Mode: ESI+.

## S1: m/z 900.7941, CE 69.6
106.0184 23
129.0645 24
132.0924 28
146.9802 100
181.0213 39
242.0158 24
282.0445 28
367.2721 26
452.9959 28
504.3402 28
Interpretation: Ion formula probably C57H106NO6+. Eluted at 15.4 min.

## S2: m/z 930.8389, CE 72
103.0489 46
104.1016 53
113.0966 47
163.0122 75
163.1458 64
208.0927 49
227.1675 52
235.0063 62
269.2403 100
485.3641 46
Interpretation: Ion formula probably C59H112NO6+. Some main peaks are unassigned, so the spectrum may be mixed. Eluted at 15.7 min.

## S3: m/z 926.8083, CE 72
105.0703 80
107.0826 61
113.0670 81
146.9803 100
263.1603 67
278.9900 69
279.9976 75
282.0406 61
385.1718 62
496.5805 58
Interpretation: Ion formula probably C59H108NO6+. This scan alone may not settle the call. Eluted at 15.2 min.

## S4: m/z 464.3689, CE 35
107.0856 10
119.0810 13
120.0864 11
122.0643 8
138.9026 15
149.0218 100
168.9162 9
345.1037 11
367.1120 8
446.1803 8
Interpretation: Ion formula probably C28H50NO4+. Class: Benzene and substituted derivatives. Estimated probability 0.87. Eluted at 15.0 min.
Peak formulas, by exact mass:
149.0218 = C8H5O3+

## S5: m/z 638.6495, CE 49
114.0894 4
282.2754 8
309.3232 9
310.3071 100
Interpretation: Ranked ion formulas (unconfirmed): C40H84N3O2+ (score 0.22, explains 66%). Eluted at 15.1 min.

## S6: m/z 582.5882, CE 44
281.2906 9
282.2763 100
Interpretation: Ion formula probably C36H76N3O2+. Estimated probability 0.51. Eluted at 14.9 min.
Structure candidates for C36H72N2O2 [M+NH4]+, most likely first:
N-[2-(hexadecanoylamino)ethyl]octadecanamide, CCCCCCCCCCCCCCCCCC(=O)NCCNC(=O)CCCCCCCCCCCCCCC (0.43)
none of these (0.57)
Peak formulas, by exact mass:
281.2906 = C18H37N2+
282.2763 = C18H36NO+

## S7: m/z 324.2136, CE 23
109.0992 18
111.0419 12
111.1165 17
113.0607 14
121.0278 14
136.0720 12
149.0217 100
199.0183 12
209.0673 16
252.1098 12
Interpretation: Ion formula probably C18H30NO4+. Estimated probability 0.87. Eluted at 15.6 min.
Structure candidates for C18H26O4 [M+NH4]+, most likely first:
Dipentyl phthalate, CCCCCOC(=O)c1ccccc1C(=O)OCCCCC (0.30)
none of these (0.70)
Peak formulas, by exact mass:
109.0992 = C8H13+
111.0419 = C6H7O2+
121.0278 = C7H5O2+
149.0217 = C8H5O3+ loss of C10H25NO

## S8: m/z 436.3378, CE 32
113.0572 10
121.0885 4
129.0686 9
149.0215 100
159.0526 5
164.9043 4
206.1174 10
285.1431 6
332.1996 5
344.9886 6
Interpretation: Ion formula probably C26H46NO4+. Class: Benzene and substituted derivatives. Estimated probability 0.66. Eluted at 15.4 min.
Peak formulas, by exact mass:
129.0686 = C10H9+
149.0215 = C8H5O3+

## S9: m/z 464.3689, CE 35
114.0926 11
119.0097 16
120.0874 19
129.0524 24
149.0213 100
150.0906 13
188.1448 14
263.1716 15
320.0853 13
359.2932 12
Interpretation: Ion formula probably C28H50NO4+. Class: Benzene and substituted derivatives. Estimated probability 0.87. Eluted at 15.5 min.
Peak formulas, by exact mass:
129.0524 = C6H9O3+
149.0213 = C8H5O3+
150.0906 = C9H12NO+

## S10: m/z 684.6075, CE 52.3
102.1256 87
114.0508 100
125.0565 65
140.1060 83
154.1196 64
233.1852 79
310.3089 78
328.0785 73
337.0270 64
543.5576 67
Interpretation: Ion formula probably C41H82NO6+. This scan alone may not settle the call. Eluted at 15.5 min.

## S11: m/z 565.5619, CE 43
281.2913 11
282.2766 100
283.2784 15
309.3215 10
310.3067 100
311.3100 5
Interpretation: Likely N-[2-(hexadecanoylamino)ethyl]octadecanamide, CCCCCCCCCCCCCCCCCC(=O)NCCNC(=O)CCCCCCCCCCCCCCC or a close isomer (C36H72N2O2, [M+H]+). Class: Fatty Acyls. Estimated probability 0.72. Eluted at 15.1 min.
Structure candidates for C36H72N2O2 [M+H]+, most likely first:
N-[2-(hexadecanoylamino)ethyl]octadecanamide, CCCCCCCCCCCCCCCCCC(=O)NCCNC(=O)CCCCCCCCCCCCCCC (0.72)
none of these (0.28)
Peak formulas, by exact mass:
281.2913 = C18H37N2+
282.2766 = C18H36NO+
309.3215 = C20H41N2+
310.3067 = C20H40NO+

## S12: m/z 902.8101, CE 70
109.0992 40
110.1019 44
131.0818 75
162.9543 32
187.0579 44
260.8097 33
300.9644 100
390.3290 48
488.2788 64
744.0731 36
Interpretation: Ion formula probably C57H108NO6+. Some main peaks are unassigned, so the spectrum may be mixed. Eluted at 15.4 min.

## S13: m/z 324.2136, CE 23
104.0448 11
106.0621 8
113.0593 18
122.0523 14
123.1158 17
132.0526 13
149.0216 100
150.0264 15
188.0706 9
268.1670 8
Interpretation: Ion formula probably C18H30NO4+. Class: Benzene and substituted derivatives. Estimated probability 0.83. Eluted at 15.0 min.
Peak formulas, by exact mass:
113.0593 = C6H9O2+
123.1158 = C9H15+
149.0216 = C8H5O3+ loss of C10H25NO

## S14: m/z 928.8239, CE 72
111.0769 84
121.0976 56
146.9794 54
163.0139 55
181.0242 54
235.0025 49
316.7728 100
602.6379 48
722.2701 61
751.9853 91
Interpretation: Ion formula probably C59H110NO6+. Some main peaks are unassigned, so the spectrum may be mixed. Eluted at 15.3 min.

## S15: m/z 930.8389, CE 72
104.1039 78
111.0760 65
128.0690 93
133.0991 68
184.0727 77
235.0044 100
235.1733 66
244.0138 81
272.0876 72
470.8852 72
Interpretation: Small ions: 133.0991 C10H13+. Eluted at 15.1 min.

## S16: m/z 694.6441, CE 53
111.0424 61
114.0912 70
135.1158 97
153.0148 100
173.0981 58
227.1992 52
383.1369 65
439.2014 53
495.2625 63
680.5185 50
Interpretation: Ion formula probably C47H84NO2+. This scan alone may not settle the call. Some main peaks are unassigned, so the spectrum may be mixed. Eluted at 14.9 min.

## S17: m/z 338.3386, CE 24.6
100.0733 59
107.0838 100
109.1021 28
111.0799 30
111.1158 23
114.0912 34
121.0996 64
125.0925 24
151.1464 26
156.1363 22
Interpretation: Composition C22H44NO+; not identified further. This scan alone may not settle the call. Eluted at 15.1 min.

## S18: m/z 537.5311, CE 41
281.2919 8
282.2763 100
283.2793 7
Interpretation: Tentatively N-[2-(hexadecanoylamino)ethyl]hexadecanamide, CCCCCCCCCCCCCCCC(=O)NCCNC(=O)CCCCCCCCCCCCCCC or a related isomer (C34H68N2O2, [M+H]+). Estimated probability 0.67. Eluted at 15.2 min.
Structure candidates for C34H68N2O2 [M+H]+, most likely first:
N-[2-(hexadecanoylamino)ethyl]hexadecanamide, CCCCCCCCCCCCCCCC(=O)NCCNC(=O)CCCCCCCCCCCCCCC (0.67)
2-hexyl-N-[2-(2-hexyldecanoylamino)ethyl]decanamide, CCCCCCCCC(CCCCCC)C(=O)NCCNC(=O)C(CCCCCC)CCCCCCCC (0.03)
none of these (0.30)
Peak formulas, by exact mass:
281.2919 = C18H37N2+
282.2763 = C18H36NO+

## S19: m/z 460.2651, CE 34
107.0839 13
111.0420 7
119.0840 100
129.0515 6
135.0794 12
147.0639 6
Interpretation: Composition C26H38NO6+; not identified further. This scan alone may not settle the call. Estimated probability 0.91. Eluted at 15.3 min.
Peak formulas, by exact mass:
107.0839 = C8H11+
111.0420 = C6H7O2+
119.0840 = C9H11+
135.0794 = C9H11O+
147.0639 = C6H11O4+

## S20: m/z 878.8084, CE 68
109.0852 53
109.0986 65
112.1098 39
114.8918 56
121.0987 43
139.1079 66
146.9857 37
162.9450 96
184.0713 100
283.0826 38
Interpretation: Small ions: 112.1098 C7H14N+. Eluted at 15.4 min.

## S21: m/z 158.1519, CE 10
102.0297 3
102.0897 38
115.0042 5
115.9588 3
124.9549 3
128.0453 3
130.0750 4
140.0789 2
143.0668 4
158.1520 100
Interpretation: Likely formula C9H19NO ([M+H]+, ion C9H20NO+). This scan alone may not settle the call. Estimated probability 0.90. Eluted at 15.3 min.
Peak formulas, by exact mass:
102.0897 = C5H12NO+ loss of C4H8
158.1520 = C9H20NO+ precursor

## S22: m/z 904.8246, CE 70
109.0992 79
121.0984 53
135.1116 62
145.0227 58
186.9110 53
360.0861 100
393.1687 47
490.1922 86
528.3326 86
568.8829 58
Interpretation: Ion formula probably C57H110NO6+. Some main peaks are unassigned, so the spectrum may be mixed. Eluted at 15.3 min.

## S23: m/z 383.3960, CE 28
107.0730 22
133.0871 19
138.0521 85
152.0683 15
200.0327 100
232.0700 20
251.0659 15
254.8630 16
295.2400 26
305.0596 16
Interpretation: No annotation. Eluted at 15.4 min.

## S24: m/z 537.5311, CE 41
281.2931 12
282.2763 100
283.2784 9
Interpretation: Tentatively N-[2-(hexadecanoylamino)ethyl]hexadecanamide, CCCCCCCCCCCCCCCC(=O)NCCNC(=O)CCCCCCCCCCCCCCC or a related isomer (C34H68N2O2, [M+H]+). Class: Fatty Acyls. Estimated probability 0.68. Eluted at 15.8 min.
Structure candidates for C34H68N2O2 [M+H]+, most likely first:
N-[2-(hexadecanoylamino)ethyl]hexadecanamide, CCCCCCCCCCCCCCCC(=O)NCCNC(=O)CCCCCCCCCCCCCCC (0.68)
none of these (0.32)
Peak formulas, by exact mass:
281.2931 = C18H37N2+
282.2763 = C18H36NO+

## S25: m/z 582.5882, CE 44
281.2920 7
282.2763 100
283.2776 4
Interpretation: Ion formula probably C36H76N3O2+. Estimated probability 0.51. Eluted at 15.8 min.
Structure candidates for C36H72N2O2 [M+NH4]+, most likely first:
N-[2-(hexadecanoylamino)ethyl]octadecanamide, CCCCCCCCCCCCCCCCCC(=O)NCCNC(=O)CCCCCCCCCCCCCCC (0.43)
none of these (0.57)
Peak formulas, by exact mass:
281.2920 = C18H37N2+
282.2763 = C18H36NO+

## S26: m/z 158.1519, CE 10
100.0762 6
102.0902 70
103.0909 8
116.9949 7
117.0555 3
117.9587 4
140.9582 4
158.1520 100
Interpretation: Likely formula C9H19NO ([M+H]+, ion C9H20NO+). This scan alone may not settle the call. Estimated probability 0.92. Eluted at 15.7 min.
Structure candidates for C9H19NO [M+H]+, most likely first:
N-(2-methylpropyl)pentanamide, CCCCC(=O)NCC(C)C (0.05)
N,N-dibutylformamide, CCCCN(C=O)CCCC (0.03)
3-methyl-N-(2-methylpropyl)butanamide, CC(C)CNC(=O)CC(C)C (0.03)
none of these (0.89)
Peak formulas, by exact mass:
102.0902 = C5H12NO+ loss of C4H8
158.1520 = C9H20NO+ precursor

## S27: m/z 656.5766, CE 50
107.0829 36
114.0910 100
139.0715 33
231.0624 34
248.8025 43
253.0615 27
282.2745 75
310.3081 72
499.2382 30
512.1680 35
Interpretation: Ranked ion formulas (unconfirmed): C39H78NO6+ (score 0.69, explains 54%). Under C39H78NO6+: fragments: 310.3081 C20H40NO+, 282.2745 C18H36NO+. Eluted at 15.7 min.

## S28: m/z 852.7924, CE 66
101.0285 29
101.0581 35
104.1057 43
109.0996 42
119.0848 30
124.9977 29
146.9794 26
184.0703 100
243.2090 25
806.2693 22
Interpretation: Small ions: 119.0848 C9H11+, 109.0996 C8H13+, 104.1057 C5H14NO+. Eluted at 15.2 min.

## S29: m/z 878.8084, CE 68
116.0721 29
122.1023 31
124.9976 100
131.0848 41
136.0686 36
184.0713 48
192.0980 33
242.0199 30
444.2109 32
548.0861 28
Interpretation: Small ions: 131.0848 C10H11+. Eluted at 15.0 min.

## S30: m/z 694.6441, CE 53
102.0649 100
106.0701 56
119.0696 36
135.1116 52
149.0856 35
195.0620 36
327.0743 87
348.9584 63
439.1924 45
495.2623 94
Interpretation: Ion formula probably C47H84NO2+. Some main peaks are unassigned, so the spectrum may be mixed. Eluted at 15.6 min.

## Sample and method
Source: Homo sapiens
Mass spectrometer: Agilent 6550 QTOF
Method: RPLC positive mode
Material: follicular fluid
Sample: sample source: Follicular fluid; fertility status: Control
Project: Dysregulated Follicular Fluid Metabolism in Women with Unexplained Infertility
